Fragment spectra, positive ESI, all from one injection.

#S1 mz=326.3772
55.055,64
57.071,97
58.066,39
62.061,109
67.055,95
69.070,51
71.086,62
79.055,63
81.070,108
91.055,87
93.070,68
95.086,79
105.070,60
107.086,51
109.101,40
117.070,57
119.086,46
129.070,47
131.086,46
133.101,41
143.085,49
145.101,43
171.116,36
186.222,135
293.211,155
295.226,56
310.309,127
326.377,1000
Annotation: The ion is C22H48N+. This scan alone may not settle the call. Retention 3.1 min.

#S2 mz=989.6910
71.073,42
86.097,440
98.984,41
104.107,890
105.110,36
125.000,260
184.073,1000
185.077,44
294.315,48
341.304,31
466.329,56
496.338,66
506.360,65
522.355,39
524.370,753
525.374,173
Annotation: Fragments with one fitting formula: 104.107 C5H14NO+, 86.097 C5H12N+. Retention 3.1 min.

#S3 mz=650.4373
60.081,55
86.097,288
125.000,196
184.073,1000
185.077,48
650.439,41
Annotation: Likely the lipid PC 25:1;O (C33H65NO9P, [M]+). (p = 0.70). Retention 3.1 min.
Fragment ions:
- 60.081 C3H10N+
- 86.097 C5H12N+
- 125.000 C2H6O4P+
- 184.073 C5H15NO4P+
- 650.439 precursor

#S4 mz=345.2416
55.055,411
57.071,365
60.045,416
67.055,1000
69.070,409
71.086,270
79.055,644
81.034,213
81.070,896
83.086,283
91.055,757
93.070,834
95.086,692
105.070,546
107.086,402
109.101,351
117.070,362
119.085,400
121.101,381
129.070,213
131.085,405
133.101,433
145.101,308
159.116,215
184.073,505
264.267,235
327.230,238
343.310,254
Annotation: Fragments with one fitting formula: 159.116 C12H15+, 145.101 C11H13+, 133.101 C10H13+, 131.085 C10H11+, 129.070 C10H9+, 121.101 C9H13+, 119.085 C9H11+, 117.070 C9H9+, 109.101 C8H13+, 107.086 C8H11+, 105.070 C8H9+, 95.086 C7H11+, 93.070 C7H9+, 91.055 C7H7+, 83.086 C6H11+, 81.070 C6H9+, 81.034 C5H5O+, 79.055 C6H7+, 71.086 C5H11+, 69.070 C5H9+, 67.055 C5H7+, 60.045 C2H6NO+, 57.071 C4H9+, 55.055 C4H7+. Retention 3.1 min.

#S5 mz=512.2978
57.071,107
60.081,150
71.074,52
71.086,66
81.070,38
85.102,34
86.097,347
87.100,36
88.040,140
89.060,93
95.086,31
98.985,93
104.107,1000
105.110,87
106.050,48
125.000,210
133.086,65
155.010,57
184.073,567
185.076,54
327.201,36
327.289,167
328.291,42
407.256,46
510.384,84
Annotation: Tentatively the lipid LPS 17:0 (C23H46NO9P, [M+H]+). (p = 0.60). Retention 3.1 min.
Fragment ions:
- 57.071 C4H9+
- 60.081 C3H10N+
- 71.086 C5H11+
- 86.097 C5H12N+
- 88.040 C3H6NO2+
- 89.060 C4H9O2+
- 98.985 H4O4P+
- 104.107 C5H14NO+
- 106.050 C3H8NO3+
- 125.000 C2H6O4P+
- 133.086 C6H13O3+
- 155.010 C3H8O5P+
- 184.073 C5H15NO4P+
- 327.289 C20H39O3+
- 407.256 C20H40O6P+

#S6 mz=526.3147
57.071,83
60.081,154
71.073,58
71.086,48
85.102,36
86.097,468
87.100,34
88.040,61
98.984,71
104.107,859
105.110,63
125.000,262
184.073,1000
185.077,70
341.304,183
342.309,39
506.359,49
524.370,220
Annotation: Tentatively the lipid PC 16:0;O (C24H48NO9P, [M+H]+). (p = 0.82). Retention 3.1 min.
Fragment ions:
- 57.071 C4H9+
- 60.081 C3H10N+
- 71.086 C5H11+
- 86.097 C5H12N+
- 88.040 C3H6NO2+
- 98.984 H4O4P+
- 104.107 C5H14NO+
- 125.000 C2H6O4P+
- 184.073 C5H15NO4P+
- 341.304 C21H41O3+

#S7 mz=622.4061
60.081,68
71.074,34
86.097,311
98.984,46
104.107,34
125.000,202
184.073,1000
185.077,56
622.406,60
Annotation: Likely the lipid PC 23:1;O (C31H60NO9P, [M+H]+). (p = 0.80). Retention 3.1 min.
Fragment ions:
- 60.081 C3H10N+
- 86.097 C5H12N+
- 98.984 H4O4P+
- 125.000 C2H6O4P+
- 184.073 C5H15NO4P+
- 622.406 precursor

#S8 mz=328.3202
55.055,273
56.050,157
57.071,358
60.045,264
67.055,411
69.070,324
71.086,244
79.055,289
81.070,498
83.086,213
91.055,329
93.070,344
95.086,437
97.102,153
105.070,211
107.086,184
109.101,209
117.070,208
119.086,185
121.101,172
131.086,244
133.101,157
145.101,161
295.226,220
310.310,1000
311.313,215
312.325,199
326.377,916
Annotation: Ion formula probably C20H42NO2+. (p = 0.80). Retention 3.1 min.
Fragment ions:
- 55.055 C4H7+
- 56.050 C3H6N+
- 57.071 C4H9+
- 60.045 C2H6NO+
- 67.055 C5H7+
- 69.070 C5H9+
- 71.086 C5H11+
- 79.055 C6H7+
- 81.070 C6H9+
- 83.086 C6H11+
- 91.055 C7H7+
- 93.070 C7H9+
- 95.086 C7H11+
- 97.102 C7H13+
- 105.070 C8H9+
- 107.086 C8H11+
- 109.101 C8H13+
- 119.086 C9H11+
- 121.101 C9H13+
- 133.101 C10H13+
- 310.310 C20H40NO+ (H2O lost)

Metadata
Organism or sample type: Mus musculus
MS platform: Q Exactive Plus
Material: oesophagus
Time: 17 days after infection
Strain: C3H/HeJ
Health: acute Chagas disease
Treatment: infected, vehicle (water)
Method: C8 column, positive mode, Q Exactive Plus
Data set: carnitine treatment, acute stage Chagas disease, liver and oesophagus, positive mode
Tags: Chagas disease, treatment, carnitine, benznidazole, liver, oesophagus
